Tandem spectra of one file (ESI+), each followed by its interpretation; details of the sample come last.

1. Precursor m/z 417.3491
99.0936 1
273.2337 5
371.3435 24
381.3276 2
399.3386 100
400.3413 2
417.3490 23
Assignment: Likely formula C24H49O3P ([M+H]+, ion C24H50O3P+). Likely class: Fatty Acyls. Retention time: 7.4 min.
Chance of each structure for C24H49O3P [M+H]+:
- CCCCCCCCP(=O)(CCCCCCCC)CCCCCCCC(=O)O (in silico) (14%)
- not listed (86%)

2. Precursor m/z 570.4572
57.0703 28 C4H9+
64.9817 1
69.0701 2
71.0858 27 C5H11+
73.0650 9 C4H9O+
83.0855 1
85.1013 15 C6H13+
87.0442 5 C4H7O2+
89.0597 100 C4H9O2+
91.0751 1
97.1014 3
107.0702 5 C4H11O3+
111.1165 2
113.1328 1
117.0910 5 C6H13O2+
120.0938 1
131.0702 2
133.0858 45 C6H13O3+
177.1122 14 C8H17O4+
183.2113 1
221.1398 2
271.2625 5 C17H35O2+
315.2901 2
371.2262 2
380.2947 1
553.4274 2
562.0144 1
Assignment: Tentatively CCCCCCCCCCCCCOCCOCCOCCOCCOCCOCCOCCOCCO or a related isomer (C29H60O9, [M+NH4]+). Likely class: Organooxygen compounds. Retention time: 7.5 min.
Chance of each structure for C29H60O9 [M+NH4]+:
- CCCCCCCCCCCCCOCCOCCOCCOCCOCCOCCOCCOCCO (41%)
- CC(C)CCCCCCCCCCOCCOCCOCCOCCOCCOCCOCCOCCO (10%)
- not listed (49%)

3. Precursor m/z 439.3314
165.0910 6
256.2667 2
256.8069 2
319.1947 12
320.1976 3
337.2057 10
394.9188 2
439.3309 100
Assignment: The ion is C24H49NaO3P+. Another ion of the same compound would help confirm this. Retention time: 7.5 min.

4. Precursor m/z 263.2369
57.0704 8 C4H9+
67.0545 41 C5H7+
71.0858 11 C5H11+
79.0541 8 C6H7+
81.0701 69 C6H9+
83.0857 15 C6H11+
91.0542 10 C7H7+
93.0698 12 C7H9+
95.0855 72 C7H11+
97.0647 8 C6H9O+
97.1010 11 C7H13+
107.0854 13 C8H11+
109.1013 46 C8H13+
111.0806 7 C7H11O+
119.0853 13 C9H11+
121.1011 22 C9H13+
123.1167 23 C9H15+
133.1012 17 C10H13+
135.1168 13 C10H15+
147.1168 17 C11H15+
149.1326 11 C11H17+
151.1476 10 C11H19+
161.1326 11 C12H17+
163.1474 10 C12H19+
165.1637 15 C12H21+
175.1487 12 C13H19+
245.2266 35 C18H29+
263.2367 100 C18H31O+ precursor
Assignment: The ion is C18H31O+. Likely class: Fatty Acyls. Retention time: 7.5 min.

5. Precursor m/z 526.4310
57.0703 24 C4H9+
69.0702 2
71.0858 24 C5H11+
73.0650 5 C4H9O+
77.8786 2
83.0855 2
85.1012 19 C6H13+
89.0597 100
97.1015 4 C7H13+
111.1174 2
112.9975 2
113.1324 3
117.0907 3
133.0858 54
177.1118 12
221.1387 3
280.7596 2
323.1961 8
327.2024 5 C14H31O8+
509.4038 5 C27H57O8+
Assignment: Tentatively CCCCCCCCCCCCCOCCOCCOCCOCCOCCOCCOCCO or a related isomer (C27H56O8, [M+NH4]+). Likely class: Organooxygen compounds. Retention time: 7.5 min.
Chance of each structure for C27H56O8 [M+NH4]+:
- CCCCCCCCCCCCCOCCOCCOCCOCCOCCOCCOCCO (69%)
- CC(C)CCCCCCCCCCOCCOCCOCCOCCOCCOCCOCCO (4%)
- not listed (27%)

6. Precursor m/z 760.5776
53.0611 2
57.0704 25 C4H9+
66.0730 3
66.9446 2
69.0703 3
71.0859 26 C5H11+
73.0650 13 C4H9O+
83.0857 2
85.1013 16 C6H13+
87.0442 13 C4H7O2+
89.0598 100 C4H9O2+
97.1011 7 C7H13+
111.1171 4 C8H15+
117.0910 10 C6H13O2+
133.0860 39 C6H13O3+
177.1116 13 C8H17O4+
329.3025 3
562.3066 3
Assignment: Tentatively CCCCCCCCCCCCCCOCCOCCOCCOCCOCCOCCOCCOCCOCCOCCOCCOCCO or a related isomer (C38H78O13, [M+NH4]+). Likely class: Organooxygen compounds. Retention time: 7.8 min.
Chance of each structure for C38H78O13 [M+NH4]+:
- CCCCCCCCCCCCCCOCCOCCOCCOCCOCCOCCOCCOCCOCCOCCOCCOCCO (53%)
- not listed (47%)

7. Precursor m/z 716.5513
57.0704 25 C4H9+
65.0204 3
66.9378 2
69.0702 3
71.0858 26 C5H11+
73.0650 7 C4H9O+
83.0858 3
85.1013 15 C6H13+
87.0441 9 C4H7O2+
89.0597 100 C4H9O2+
97.1015 3
99.1170 3
107.0700 2
111.1169 3
117.0909 9 C6H13O2+
133.0858 50 C6H13O3+
177.1122 16 C8H17O4+
221.1376 3
329.3053 3
Assignment: Tentatively CCCCCCCCCCCCCCOCCOCCOCCOCCOCCOCCOCCOCCOCCOCCOCCO or a related isomer (C36H74O12, [M+NH4]+). Likely class: Organooxygen compounds. Retention time: 7.8 min.
Chance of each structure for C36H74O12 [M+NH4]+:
- CCCCCCCCCCCCCCOCCOCCOCCOCCOCCOCCOCCOCCOCCOCCOCCO (57%)
- not listed (43%)

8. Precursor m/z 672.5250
57.0703 24 C4H9+
69.0701 3
71.0858 25 C5H11+
73.0286 3
73.0651 10 C4H9O+
83.0856 4 C6H11+
85.1012 14 C6H13+
87.0441 10 C4H7O2+
89.0597 100 C4H9O2+
97.1010 5 C7H13+
99.1172 2
102.0673 2
107.0703 3
111.1170 2
113.1329 2
117.0907 6 C6H13O2+
124.0803 2
125.1325 1
131.0703 1
133.0858 42 C6H13O3+
175.0964 1
177.1120 13 C8H17O4+
197.2259 1
221.1385 2
283.1762 1
285.2787 3
329.3072 1
442.1560 2
Assignment: Tentatively CCCCCCCCCCCCCCOCCOCCOCCOCCOCCOCCOCCOCCOCCOCCO or a related isomer (C34H70O11, [M+NH4]+). Likely class: Organooxygen compounds. Retention time: 7.8 min.
Chance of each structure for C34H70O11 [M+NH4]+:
- CCCCCCCCCCCCCCOCCOCCOCCOCCOCCOCCOCCOCCOCCOCCO (60%)
- not listed (40%)

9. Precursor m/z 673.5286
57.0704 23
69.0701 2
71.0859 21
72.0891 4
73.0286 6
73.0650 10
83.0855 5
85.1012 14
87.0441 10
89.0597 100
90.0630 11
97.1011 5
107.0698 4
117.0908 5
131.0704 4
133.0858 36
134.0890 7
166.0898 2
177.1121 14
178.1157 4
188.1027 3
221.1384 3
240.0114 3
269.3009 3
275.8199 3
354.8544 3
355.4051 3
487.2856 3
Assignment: Tentatively CCCCCCCCCCCCCCOCCOCCOCCOCCOCCOCCOCCOCCOCCOCCO or a related isomer (C34H70O11, [M+NH4]+). Likely class: Organooxygen compounds. What was isolated is the M+1 isotope of that ion. Retention time: 7.8 min.

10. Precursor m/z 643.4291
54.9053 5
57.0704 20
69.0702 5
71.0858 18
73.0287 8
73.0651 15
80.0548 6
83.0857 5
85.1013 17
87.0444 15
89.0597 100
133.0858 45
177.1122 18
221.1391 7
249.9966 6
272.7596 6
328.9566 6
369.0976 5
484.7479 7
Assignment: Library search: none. No formula scored well. Low-mass fragments fit 133.0858 C6H13O3+, 89.0597 C4H9O2+, 87.0444 C4H7O2+, 85.1013 C6H13+, 83.0857 C6H11+, 73.0651 C4H9O+, 73.0287 C3H5O2+, 71.0858 C5H11+, 69.0702 C5H9+, 57.0704 C4H9+. Possible markers: 133.0858 (polyethylene glycol unit), 89.0597 (polyethylene glycol unit). Retention time: 7.9 min.

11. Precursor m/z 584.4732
56.9526 2
57.0704 22 C4H9+
58.0757 2
69.0703 4
71.0858 27 C5H11+
73.0651 8 C4H9O+
78.9463 2
78.9507 2
83.0858 4
85.1012 21 C6H13+
87.0441 6 C4H7O2+
87.9037 2
89.0597 100 C4H9O2+
97.1011 5 C7H13+
107.0706 2
111.1168 2
117.0910 5 C6H13O2+
133.0859 56 C6H13O3+
177.1122 16 C8H17O4+
221.1390 3
285.2797 6 C18H37O2+
338.7674 2
348.2413 3
Assignment: Tentatively CCCCCCCCCCCCCCOCCOCCOCCOCCOCCOCCOCCOCCO or a related isomer (C30H62O9, [M+NH4]+). Likely class: Organooxygen compounds. Retention time: 7.9 min.
Chance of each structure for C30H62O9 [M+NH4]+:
- CCCCCCCCCCCCCCOCCOCCOCCOCCOCCOCCOCCOCCO (61%)
- not listed (39%)

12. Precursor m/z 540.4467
57.0704 22 C4H9+
69.0702 2
71.0858 24 C5H11+
73.0651 8 C4H9O+
83.0857 4
85.1014 17 C6H13+
89.0598 100
92.9108 1
97.1011 5 C7H13+
99.1169 2
107.0704 2
111.1169 4
117.0908 5 C6H13O2+
125.1323 2
133.0859 49
177.1120 11
221.1380 4
239.7752 2
285.2787 3
327.2012 6 C14H31O8+
445.2534 2
450.3027 2
460.6774 2
472.2879 2
509.4068 2
523.4219 2
530.9636 2
531.6946 2
Assignment: Tentatively CCCCCCCCCCCCCCOCCOCCOCCOCCOCCOCCOCCO or a related isomer (C28H58O8, [M+NH4]+). Likely class: Organooxygen compounds. Retention time: 7.9 min.
Chance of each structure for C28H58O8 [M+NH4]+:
- CCCCCCCCCCCCCCOCCOCCOCCOCCOCCOCCOCCO (60%)
- not listed (40%)

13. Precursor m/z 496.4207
57.0703 24 C4H9+
60.0447 5
71.0859 24 C5H11+
73.0652 4
76.9042 3
83.0852 4
85.1013 17 C6H13+
89.0598 100
94.8808 3
97.1010 7 C7H13+
107.0695 3
113.1326 3
117.0909 4 C6H13O2+
133.0858 47
165.1736 3
166.0610 3
177.1126 14
283.1759 9 C12H27O7+
285.2801 4
410.7741 3
479.3951 6 C26H55O7+
Assignment: Tentatively 3,6,9,12,15,18-Hexaoxadotriacontan-1-ol, CCCCCCCCCCCCCCOCCOCCOCCOCCOCCOCCO or a related isomer (C26H54O7, [M+NH4]+). Likely class: Organooxygen compounds. Retention time: 7.9 min.
Chance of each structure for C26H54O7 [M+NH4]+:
- 3,6,9,12,15,18-Hexaoxadotriacontan-1-ol, CCCCCCCCCCCCCCOCCOCCOCCOCCOCCOCCO (58%)
- not listed (42%)

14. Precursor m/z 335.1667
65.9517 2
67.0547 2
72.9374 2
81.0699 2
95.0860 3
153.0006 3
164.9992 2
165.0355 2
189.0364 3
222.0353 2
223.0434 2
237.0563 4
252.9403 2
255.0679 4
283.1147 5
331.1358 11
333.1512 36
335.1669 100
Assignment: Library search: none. No formula scored well. Low-mass fragments fit 95.0860 C7H11+, 81.0699 C6H9+, 67.0547 C5H7+. Retention time: 7.9 min.

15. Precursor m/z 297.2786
55.0547 34 C4H7+
57.0703 66 C4H9+
67.0545 40 C5H7+
69.0702 100 C5H9+
71.0858 49 C5H11+
79.0545 15 C6H7+
81.0701 75 C6H9+
83.0856 84 C6H11+
85.1014 35 C6H13+
93.0700 43 C7H9+
95.0855 84 C7H11+
97.0649 35 C6H9O+
97.1011 88 C7H13+
107.0855 41 C8H11+
109.1010 43 C8H13+
111.0803 38 C7H11O+
111.1167 44 C8H15+
121.1012 67 C9H13+
123.1168 21 C9H15+
125.0962 20 C8H13O+
135.1167 89 C10H15+
139.1115 20 C9H15O+
149.1326 63 C11H17+
163.1485 30 C12H19+
177.1637 20
191.1792 15
247.2422 94 C18H31+
265.2530 56 C18H33O+
Assignment: Tentatively the lipid FA 18:1 methyl ester (C19H36O2, [M+H]+). Retention time: 8.0 min.

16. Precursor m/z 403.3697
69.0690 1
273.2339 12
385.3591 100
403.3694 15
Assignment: Likely formula C24H51O2P ([M+H]+, ion C24H52O2P+). Retention time: 8.0 min.

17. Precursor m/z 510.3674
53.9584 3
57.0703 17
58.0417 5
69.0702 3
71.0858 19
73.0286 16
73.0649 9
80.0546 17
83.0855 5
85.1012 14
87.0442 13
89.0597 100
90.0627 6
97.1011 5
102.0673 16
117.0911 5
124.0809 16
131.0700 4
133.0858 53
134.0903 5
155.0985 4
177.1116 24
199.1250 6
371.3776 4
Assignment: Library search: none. No formula scored well. Low-mass fragments fit 133.0858 C6H13O3+, 117.0911 C6H13O2+, 97.1011 C7H13+, 89.0597 C4H9O2+, 87.0442 C4H7O2+, 85.1012 C6H13+, 73.0649 C4H9O+, 73.0286 C3H5O2+, 71.0858 C5H11+, 57.0703 C4H9+. Possible markers: 133.0858 (polyethylene glycol unit), 89.0597 (polyethylene glycol unit). Retention time: 8.1 min.

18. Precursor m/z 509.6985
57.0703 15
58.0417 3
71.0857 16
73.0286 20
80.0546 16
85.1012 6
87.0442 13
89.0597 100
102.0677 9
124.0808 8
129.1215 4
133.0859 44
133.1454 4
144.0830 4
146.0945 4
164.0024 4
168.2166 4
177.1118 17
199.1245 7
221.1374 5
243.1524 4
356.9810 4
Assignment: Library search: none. No formula scored well. Low-mass fragments fit 133.0859 C6H13O3+, 89.0597 C4H9O2+, 87.0442 C4H7O2+, 85.1012 C6H13+, 73.0286 C3H5O2+, 71.0857 C5H11+, 57.0703 C4H9+. Possible markers: 133.0859 (polyethylene glycol unit), 89.0597 (polyethylene glycol unit). Retention time: 8.1 min.

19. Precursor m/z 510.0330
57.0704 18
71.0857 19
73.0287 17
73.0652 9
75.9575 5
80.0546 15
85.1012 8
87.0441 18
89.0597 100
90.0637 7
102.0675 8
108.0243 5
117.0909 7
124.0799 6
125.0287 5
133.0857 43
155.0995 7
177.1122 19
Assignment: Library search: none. No formula scored well. Low-mass fragments fit 133.0857 C6H13O3+, 117.0909 C6H13O2+, 89.0597 C4H9O2+, 87.0441 C4H7O2+, 85.1012 C6H13+, 73.0652 C4H9O+, 73.0287 C3H5O2+, 71.0857 C5H11+. Possible markers: 133.0857 (polyethylene glycol unit), 89.0597 (polyethylene glycol unit). Retention time: 8.1 min.

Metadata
Source given for the study: environmental samples
Mass spectrometer: Q Exactive
Study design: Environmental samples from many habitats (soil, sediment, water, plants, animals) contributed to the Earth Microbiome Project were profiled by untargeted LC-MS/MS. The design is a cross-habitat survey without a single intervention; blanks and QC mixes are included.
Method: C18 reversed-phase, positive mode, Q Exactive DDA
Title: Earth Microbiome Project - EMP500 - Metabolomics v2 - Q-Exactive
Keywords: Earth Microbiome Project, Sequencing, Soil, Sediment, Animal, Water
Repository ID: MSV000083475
